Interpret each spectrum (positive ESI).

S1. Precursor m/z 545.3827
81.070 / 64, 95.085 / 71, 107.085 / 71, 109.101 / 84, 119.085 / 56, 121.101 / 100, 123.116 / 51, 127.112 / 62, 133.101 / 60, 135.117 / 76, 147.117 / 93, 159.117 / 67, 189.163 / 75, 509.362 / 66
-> Likely formula C33H52O6 ([M+H]+, ion C33H53O6+). (p = 0.82). Retention time: 354 s.
Peak assignments: 81.070: C6H9+; 95.085: C7H11+; 107.085: C8H11+; 109.101: C8H13+; 119.085: C9H11+; 123.116: C9H15+; 127.112: C8H15O+; 133.101: C10H13+; 135.117: C10H15+; 147.117: C11H15+; 159.117: C12H15+; 189.163: C14H21+; 509.362: C33H49O4+

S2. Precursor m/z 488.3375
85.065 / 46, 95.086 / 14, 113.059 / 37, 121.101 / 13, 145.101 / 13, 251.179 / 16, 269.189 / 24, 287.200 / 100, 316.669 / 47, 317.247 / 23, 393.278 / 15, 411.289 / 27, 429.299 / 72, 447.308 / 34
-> Tentative composition C29H46NO5+. This ion alone may not settle the call. (p = 0.60). Retention time: 330 s.
Peak assignments: 85.065: C5H9O+; 95.086: C7H11+; 113.059: C6H9O2+; 145.101: C11H13+; 251.179: C19H23+; 269.189: C19H25O+; 287.200: C19H27O2+; 317.247: C21H33O2+; 393.278: C27H37O2+; 411.289: C27H39O3+; 429.299: C27H41O4+; 447.308: C27H43O5+

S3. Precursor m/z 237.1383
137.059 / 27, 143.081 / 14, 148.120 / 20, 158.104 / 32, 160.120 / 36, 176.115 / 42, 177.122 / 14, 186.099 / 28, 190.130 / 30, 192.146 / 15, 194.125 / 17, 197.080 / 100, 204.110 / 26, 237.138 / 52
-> No formula scored well. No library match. Retention time: 351 s.

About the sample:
Organism: Alternaria
Instrument: Q Exactive
Run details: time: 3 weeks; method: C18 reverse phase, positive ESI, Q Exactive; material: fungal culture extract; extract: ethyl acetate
Dataset: Chemical and Genetic Fungal Diversity
